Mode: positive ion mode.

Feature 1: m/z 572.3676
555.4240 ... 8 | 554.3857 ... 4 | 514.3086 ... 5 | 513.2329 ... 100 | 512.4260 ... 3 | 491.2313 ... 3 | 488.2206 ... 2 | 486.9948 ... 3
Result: The ion is C28H56NNaO7P+. A better scan would help confirm this. Some main peaks are unassigned, so the spectrum may be mixed. Observed at 9.4 min.

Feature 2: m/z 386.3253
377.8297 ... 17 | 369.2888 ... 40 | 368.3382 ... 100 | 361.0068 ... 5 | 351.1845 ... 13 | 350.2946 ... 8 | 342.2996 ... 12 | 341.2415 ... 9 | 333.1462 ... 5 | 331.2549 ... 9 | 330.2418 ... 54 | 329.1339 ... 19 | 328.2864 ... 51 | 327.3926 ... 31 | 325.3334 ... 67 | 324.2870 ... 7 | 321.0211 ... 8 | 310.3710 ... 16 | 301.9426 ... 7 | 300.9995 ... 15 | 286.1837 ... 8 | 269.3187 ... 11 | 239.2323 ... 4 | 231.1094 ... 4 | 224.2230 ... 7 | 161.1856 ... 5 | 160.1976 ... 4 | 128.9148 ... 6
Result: Best ion formula, uncertain: C22H44NO4+. Some main peaks are unassigned, so the spectrum may be mixed. Observed at 10.0 min.

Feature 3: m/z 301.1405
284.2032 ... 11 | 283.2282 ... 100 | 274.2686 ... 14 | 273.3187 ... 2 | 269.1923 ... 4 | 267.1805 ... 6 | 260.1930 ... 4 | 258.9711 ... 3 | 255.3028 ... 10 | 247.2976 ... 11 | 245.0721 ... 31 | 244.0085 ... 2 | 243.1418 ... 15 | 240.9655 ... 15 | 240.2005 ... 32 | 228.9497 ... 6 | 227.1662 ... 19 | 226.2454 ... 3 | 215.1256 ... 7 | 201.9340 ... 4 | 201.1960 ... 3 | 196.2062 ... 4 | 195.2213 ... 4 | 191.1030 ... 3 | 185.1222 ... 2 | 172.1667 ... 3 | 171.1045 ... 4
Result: Best ion formula, uncertain: C16H22NaO4+. Some main peaks are unassigned, so the spectrum may be mixed. Observed at 10.2 min.

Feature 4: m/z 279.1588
262.1783 ... 3 | 256.9915 ... 2 | 220.9716 ... 5 | 149.0233 ... 100 C8H5O3+ | 137.1324 ... 2 | 123.1174 ... 2 | 109.1009 ... 2 | 95.0853 ... 2
Result: C16H23O4+; most likely C16H22O4 as [M+H]+. No structure assigned. Class: Benzene and substituted derivatives. Observed at 10.2 min.
Possible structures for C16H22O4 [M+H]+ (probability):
  Dibutyl phthalate, CCCCOC(=O)c1ccccc1C(=O)OCCCC: 30%
  Diisobutyl phthalate, CC(C)COC(=O)c1ccccc1C(=O)OCC(C)C: 11%
  MEHP, CCCCC(CC)COC(=O)c1ccccc1C(=O)O: 8%
  Octyl hydrogen phthalate, CCCCCCCCOC(=O)c1ccccc1C(=O)O: 5%
  other: 46%

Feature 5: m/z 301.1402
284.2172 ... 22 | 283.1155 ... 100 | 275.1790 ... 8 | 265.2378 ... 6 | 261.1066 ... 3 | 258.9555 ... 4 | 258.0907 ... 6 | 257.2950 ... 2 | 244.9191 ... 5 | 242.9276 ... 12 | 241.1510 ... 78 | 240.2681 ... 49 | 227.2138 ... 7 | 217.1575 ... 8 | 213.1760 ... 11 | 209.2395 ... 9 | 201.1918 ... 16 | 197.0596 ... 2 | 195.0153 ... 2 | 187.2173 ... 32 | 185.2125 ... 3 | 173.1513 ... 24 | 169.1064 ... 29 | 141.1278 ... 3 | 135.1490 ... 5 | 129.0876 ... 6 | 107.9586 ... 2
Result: The ion is C16H22NaO4+. This ion alone may not settle the call. Some main peaks are unassigned, so the spectrum may be mixed. Observed at 9.6 min.

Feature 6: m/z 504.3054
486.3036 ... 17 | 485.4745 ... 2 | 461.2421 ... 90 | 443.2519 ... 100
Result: The ion is C23H48NNaO7P+. A better scan would help confirm this. Some main peaks are unassigned, so the spectrum may be mixed. Observed at 9.5 min.

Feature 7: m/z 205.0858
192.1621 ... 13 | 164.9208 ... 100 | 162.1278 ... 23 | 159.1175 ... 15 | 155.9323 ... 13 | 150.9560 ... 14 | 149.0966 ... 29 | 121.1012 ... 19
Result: Best ion formula, uncertain: C12H13O3+. A better scan would help confirm this. Observed at 9.8 min.

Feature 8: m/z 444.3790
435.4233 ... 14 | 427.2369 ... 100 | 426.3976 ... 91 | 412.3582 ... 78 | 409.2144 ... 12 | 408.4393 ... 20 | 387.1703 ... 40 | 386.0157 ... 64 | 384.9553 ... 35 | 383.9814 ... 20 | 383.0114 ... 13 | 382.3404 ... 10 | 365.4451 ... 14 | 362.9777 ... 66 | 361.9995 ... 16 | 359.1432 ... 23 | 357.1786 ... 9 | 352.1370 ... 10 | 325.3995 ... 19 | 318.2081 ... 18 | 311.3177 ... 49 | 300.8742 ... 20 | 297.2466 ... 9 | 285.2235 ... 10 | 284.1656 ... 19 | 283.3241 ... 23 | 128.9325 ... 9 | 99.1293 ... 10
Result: Likely siloxane background ion. A better scan would help confirm this. Observed at 9.8 min.

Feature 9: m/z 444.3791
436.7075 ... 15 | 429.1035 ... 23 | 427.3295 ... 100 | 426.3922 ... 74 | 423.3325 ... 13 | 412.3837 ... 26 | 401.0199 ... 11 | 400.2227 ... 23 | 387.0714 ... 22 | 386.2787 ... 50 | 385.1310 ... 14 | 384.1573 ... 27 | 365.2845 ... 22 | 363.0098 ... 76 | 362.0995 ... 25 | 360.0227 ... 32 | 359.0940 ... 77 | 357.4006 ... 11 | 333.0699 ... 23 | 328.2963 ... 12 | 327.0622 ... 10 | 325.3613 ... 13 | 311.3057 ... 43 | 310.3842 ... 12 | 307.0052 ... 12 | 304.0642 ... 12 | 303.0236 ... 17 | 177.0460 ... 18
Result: Likely siloxane background ion. A better scan would help confirm this. Observed at 10.3 min.

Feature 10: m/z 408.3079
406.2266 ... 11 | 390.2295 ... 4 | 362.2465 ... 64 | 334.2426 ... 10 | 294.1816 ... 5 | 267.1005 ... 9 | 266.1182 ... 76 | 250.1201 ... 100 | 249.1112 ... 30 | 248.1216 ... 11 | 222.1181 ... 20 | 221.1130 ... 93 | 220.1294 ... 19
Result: Best ion formula, uncertain: C22H43NNaO4+. This ion alone may not settle the call. Some main peaks are unassigned, so the spectrum may be mixed. Observed at 9.9 min.

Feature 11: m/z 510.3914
510.3919 ... 68 C26H57NO6P+ (precursor) | 184.0735 ... 23 C5H15NO4P+ | 124.9999 ... 4 C2H6O4P+ | 104.1069 ... 100 C5H14NO+
Result: Probably LPC O-18:0, C26H56NO6P, as [M+H]+. Observed at 10.1 min.

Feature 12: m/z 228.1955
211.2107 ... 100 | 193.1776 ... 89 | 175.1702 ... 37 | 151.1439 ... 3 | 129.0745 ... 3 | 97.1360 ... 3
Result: Best ion formula, uncertain: C13H26NO2+. A better scan would help confirm this. Some main peaks are unassigned, so the spectrum may be mixed. Observed at 10.4 min.

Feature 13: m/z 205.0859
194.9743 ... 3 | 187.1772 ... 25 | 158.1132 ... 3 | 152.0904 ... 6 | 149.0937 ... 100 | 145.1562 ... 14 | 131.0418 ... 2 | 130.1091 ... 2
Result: Best ion formula, uncertain: C12H13O3+. A better scan would help confirm this. Some main peaks are unassigned, so the spectrum may be mixed. Observed at 10.3 min.

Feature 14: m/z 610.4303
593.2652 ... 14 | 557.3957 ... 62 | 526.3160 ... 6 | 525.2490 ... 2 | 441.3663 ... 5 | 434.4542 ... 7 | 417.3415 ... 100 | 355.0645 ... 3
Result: Best ion formula, uncertain: C34H60NO8+. A better scan would help confirm this. Observed at 9.6 min.

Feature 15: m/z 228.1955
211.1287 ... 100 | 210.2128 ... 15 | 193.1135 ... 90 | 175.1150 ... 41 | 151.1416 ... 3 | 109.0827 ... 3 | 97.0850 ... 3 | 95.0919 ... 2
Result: Best ion formula, uncertain: C13H26NO2+. A better scan would help confirm this. Some main peaks are unassigned, so the spectrum may be mixed. Observed at 9.8 min.

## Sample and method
Source: Homo sapiens
MS platform: LTQ Velos ETD
Material: blood plasma
Method: LC-MS/MS lipidomics positive mode
Clinical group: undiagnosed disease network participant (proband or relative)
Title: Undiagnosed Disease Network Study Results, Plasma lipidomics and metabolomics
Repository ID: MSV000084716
